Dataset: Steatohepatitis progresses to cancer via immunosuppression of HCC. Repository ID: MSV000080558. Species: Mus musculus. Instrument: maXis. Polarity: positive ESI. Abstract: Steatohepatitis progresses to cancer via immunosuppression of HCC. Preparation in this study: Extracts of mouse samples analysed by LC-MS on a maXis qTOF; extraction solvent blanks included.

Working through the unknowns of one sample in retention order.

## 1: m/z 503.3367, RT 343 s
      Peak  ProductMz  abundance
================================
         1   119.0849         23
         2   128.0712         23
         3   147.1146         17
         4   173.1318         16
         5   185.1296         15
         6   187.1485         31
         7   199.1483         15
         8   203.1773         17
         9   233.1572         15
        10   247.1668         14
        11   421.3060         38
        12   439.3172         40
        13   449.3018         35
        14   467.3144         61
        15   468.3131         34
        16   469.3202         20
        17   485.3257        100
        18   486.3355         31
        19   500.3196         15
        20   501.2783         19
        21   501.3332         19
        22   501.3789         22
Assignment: Likely formula C30H46O6 ([M+H]+, ion C30H47O6+).

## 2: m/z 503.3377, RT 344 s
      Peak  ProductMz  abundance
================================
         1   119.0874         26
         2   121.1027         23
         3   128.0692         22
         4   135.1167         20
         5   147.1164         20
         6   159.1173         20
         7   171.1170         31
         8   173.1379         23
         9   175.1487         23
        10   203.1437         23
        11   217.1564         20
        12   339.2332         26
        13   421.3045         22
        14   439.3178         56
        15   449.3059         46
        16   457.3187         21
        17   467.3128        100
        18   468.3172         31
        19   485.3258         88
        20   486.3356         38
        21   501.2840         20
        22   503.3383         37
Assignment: Likely formula C30H46O6 ([M+H]+, ion C30H47O6+). Likely class: Prenol lipids. A better scan would help confirm this. (p = 0.83).
Peak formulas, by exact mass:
503.3383: precursor
486.3356: C30H46O5+•
485.3258: C30H45O5+
467.3128: C30H43O4+
449.3059: C30H41O3+
439.3178: C29H43O3+
203.1437: C14H19O+
175.1487: C13H19+
171.1170: C13H15+
159.1173: C12H15+
147.1164: C11H15+
135.1167: C10H15+

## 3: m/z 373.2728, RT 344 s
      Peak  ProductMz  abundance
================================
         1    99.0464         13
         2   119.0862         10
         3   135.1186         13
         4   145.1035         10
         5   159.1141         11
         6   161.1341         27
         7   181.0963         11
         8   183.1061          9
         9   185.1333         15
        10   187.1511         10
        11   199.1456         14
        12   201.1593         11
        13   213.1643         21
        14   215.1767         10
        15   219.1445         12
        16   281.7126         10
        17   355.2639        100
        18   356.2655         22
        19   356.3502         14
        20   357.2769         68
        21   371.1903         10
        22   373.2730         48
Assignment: The ion is C24H37O3+.

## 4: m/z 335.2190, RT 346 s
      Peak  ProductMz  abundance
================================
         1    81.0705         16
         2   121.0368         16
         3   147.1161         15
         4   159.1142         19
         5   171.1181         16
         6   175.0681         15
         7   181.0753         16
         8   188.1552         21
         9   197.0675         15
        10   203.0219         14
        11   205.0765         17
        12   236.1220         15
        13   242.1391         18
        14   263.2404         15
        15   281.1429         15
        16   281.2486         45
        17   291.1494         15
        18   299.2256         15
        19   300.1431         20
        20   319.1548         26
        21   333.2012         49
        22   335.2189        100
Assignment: Ion formula probably C20H31O4+. A better scan would help confirm this. Some main peaks are unassigned, so the spectrum may be mixed.

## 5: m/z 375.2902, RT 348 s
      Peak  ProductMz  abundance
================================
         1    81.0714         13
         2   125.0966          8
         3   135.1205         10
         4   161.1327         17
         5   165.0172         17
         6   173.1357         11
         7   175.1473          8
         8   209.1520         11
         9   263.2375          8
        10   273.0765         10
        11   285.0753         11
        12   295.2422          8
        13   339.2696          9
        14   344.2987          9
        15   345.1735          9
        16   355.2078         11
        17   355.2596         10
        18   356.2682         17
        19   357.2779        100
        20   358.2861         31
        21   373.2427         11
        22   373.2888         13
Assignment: Ion formula probably C24H39O3+. Likely class: Steroids and steroid derivatives. (p = 0.86).
Peak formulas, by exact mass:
358.2861: C24H38O2+•
357.2779: C24H37O2+
356.2682: C24H36O2+•
295.2422: C22H31+
263.2375: C18H31O+
209.1520: C13H21O2+
175.1473: C13H19+
161.1327: C12H17+
125.0966: C8H13O+

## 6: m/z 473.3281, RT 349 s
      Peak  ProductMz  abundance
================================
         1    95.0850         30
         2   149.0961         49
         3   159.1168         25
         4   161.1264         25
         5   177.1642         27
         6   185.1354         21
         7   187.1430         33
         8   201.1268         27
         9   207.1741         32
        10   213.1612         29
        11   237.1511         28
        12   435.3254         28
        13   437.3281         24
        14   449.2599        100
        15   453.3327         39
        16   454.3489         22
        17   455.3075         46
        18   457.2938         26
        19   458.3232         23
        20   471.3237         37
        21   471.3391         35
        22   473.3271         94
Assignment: By mass alone: 159.1168 C12H15+, 149.0961 C10H13O+, 95.0850 C7H11+. No confident formula. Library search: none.

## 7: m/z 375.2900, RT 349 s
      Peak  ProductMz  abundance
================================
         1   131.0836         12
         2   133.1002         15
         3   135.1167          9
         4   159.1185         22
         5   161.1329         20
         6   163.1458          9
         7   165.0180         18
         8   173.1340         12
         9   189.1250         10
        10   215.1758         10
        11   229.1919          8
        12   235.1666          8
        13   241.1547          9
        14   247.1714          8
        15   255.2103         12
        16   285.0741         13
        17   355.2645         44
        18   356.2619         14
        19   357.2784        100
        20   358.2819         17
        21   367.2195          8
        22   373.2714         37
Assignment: The ion is C24H39O3+. A better scan would help confirm this.

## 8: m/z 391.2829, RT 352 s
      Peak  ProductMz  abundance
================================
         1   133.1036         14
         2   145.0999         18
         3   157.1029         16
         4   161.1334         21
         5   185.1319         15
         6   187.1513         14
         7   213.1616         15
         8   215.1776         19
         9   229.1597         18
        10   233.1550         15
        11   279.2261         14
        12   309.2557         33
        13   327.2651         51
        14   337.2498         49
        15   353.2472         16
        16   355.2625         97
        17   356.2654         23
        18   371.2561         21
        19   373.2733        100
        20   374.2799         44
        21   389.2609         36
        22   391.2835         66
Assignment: The ion is C24H39O4+.

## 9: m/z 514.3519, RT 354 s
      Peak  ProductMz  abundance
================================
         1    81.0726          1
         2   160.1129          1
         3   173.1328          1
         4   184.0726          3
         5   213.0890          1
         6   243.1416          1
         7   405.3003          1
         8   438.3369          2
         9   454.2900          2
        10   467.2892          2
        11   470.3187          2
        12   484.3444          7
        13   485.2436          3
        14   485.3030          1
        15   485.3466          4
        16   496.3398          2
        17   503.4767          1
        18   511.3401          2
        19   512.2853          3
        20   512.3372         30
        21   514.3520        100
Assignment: The ion is C31H48NO5+. This ion alone may not settle the call.

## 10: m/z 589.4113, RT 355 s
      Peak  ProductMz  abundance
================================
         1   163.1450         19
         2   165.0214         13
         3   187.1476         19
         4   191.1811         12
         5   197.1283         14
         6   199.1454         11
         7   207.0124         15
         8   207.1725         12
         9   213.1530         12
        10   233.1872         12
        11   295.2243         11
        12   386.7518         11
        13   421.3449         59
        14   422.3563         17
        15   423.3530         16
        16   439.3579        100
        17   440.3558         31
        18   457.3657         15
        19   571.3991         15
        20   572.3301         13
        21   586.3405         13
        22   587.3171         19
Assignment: Ion formula probably C35H57O7+. A better scan would help confirm this.

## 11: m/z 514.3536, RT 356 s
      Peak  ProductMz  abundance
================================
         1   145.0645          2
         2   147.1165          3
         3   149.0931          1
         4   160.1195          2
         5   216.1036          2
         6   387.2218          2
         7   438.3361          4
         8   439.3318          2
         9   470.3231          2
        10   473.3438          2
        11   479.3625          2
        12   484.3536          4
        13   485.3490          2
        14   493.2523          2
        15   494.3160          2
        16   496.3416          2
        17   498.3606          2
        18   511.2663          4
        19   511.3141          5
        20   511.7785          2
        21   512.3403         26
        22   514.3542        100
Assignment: Ion formula probably C31H48NO5+. This ion alone may not settle the call.

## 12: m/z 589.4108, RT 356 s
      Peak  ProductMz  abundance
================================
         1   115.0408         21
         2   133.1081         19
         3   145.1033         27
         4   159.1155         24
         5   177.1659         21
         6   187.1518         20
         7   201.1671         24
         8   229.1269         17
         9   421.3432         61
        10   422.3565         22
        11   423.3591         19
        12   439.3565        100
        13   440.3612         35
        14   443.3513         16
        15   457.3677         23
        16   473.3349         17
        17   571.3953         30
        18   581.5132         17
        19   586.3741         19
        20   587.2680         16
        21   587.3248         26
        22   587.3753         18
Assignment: Ion formula probably C35H57O7+. A better scan would help confirm this.

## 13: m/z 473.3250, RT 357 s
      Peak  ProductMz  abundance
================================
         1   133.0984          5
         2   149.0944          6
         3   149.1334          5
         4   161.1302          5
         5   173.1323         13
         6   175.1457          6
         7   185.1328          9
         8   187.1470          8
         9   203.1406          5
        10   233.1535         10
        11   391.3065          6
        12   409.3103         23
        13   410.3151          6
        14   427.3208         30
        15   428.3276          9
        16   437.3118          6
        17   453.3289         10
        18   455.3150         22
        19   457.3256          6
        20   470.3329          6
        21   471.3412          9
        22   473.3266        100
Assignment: The ion is C29H45O5+.

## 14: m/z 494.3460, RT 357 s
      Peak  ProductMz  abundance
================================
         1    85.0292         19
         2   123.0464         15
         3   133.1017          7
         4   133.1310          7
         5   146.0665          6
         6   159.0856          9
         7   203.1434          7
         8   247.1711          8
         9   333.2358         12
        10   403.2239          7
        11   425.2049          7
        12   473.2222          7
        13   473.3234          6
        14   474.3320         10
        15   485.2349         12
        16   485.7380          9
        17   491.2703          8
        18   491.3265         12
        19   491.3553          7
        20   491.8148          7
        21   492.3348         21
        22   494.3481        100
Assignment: Ion formula probably C28H48NO6+. A better scan would help confirm this.

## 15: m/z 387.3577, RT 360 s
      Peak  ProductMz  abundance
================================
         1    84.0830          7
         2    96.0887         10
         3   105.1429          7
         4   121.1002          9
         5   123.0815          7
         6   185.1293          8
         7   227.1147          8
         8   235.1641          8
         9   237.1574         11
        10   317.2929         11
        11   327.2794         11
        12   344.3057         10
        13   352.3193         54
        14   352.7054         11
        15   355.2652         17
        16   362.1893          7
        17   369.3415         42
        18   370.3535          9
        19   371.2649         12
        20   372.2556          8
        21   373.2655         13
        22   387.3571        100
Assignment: Ion formula probably C22H47N2O3+. A better scan would help confirm this.

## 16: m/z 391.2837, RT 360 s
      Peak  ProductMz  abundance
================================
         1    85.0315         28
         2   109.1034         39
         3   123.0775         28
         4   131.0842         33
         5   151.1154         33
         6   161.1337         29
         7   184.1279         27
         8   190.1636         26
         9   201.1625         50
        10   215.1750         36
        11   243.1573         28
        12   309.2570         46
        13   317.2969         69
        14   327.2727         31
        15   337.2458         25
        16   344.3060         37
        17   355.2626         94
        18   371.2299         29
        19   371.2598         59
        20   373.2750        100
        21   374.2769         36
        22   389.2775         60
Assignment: The ion is C24H39O4+.

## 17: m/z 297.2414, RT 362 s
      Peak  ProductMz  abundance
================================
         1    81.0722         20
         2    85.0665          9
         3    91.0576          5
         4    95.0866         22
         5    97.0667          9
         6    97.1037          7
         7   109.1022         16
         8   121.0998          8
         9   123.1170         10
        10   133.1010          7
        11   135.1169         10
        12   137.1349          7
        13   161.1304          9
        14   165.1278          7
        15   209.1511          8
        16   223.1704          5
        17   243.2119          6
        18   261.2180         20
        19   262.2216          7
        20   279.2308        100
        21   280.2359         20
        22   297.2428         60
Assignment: The ion is C18H33O3+. A better scan would help confirm this. (p = 0.98).
Peak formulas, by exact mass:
297.2428: precursor
279.2308: C18H31O2+
165.1278: C11H17O+
135.1169: C10H15+
133.1010: C10H13+
123.1170: C9H15+

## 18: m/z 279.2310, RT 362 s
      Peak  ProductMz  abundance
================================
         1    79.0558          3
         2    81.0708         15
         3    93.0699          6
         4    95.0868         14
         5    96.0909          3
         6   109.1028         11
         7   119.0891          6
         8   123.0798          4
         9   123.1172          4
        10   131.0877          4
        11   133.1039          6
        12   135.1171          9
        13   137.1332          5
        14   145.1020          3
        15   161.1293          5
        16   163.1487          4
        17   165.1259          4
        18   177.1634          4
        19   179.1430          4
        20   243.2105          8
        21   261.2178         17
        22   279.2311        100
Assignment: The ion is C18H31O2+.

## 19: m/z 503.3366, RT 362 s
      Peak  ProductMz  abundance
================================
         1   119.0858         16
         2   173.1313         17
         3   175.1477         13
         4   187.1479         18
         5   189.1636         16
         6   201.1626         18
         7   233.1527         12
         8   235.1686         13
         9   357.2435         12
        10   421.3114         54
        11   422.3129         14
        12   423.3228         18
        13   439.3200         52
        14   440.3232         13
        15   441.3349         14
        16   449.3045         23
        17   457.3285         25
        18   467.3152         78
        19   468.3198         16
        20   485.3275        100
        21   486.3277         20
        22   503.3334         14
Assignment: Likely formula C30H46O6 ([M+H]+, ion C30H47O6+). Likely class: Prenol lipids. (p = 0.88).
Peak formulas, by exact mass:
503.3334: precursor
485.3275: C30H45O5+
467.3152: C30H43O4+
457.3285: C29H45O4+
449.3045: C30H41O3+
441.3349: C29H45O3+
439.3200: C29H43O3+
423.3228: C29H43O2+
421.3114: C29H41O2+
357.2435: C23H33O3+
235.1686: C15H23O2+
233.1527: C15H21O2+
201.1626: C15H21+
189.1636: C14H21+
187.1479: C14H19+
175.1477: C13H19+
173.1313: C13H17+
119.0858: C9H11+

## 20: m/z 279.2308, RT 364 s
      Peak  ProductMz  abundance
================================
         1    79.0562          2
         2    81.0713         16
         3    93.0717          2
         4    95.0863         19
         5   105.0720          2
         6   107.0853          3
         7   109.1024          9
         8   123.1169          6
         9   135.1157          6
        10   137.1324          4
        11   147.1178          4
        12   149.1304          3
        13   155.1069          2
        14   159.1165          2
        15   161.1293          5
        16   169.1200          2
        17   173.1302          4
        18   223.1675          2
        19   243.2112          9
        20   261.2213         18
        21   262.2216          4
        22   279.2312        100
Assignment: The ion is C18H31O2+. A better scan would help confirm this.

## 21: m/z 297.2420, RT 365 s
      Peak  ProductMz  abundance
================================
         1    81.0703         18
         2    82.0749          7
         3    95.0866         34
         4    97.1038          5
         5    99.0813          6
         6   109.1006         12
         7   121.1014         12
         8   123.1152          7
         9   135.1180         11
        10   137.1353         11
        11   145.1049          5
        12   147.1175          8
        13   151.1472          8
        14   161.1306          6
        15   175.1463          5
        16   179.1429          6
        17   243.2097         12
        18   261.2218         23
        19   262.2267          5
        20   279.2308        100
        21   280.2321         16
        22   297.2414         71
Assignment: The ion is C18H33O3+. A better scan would help confirm this. (p = 0.98).
Peak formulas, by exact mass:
297.2414: precursor
279.2308: C18H31O2+
261.2218: C18H29O+
243.2097: C18H27+
179.1429: C12H19O+
151.1472: C11H19+
121.1014: C9H13+
109.1006: C8H13+
81.0703: C6H9+

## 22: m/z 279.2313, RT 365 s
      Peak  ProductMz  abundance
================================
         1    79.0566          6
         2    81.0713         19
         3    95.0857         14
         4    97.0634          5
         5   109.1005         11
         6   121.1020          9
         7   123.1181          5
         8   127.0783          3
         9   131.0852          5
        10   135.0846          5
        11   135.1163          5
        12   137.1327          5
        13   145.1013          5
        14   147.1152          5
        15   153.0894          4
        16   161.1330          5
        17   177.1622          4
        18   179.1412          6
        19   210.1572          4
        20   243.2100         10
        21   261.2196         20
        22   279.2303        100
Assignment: The ion is C18H31O2+.
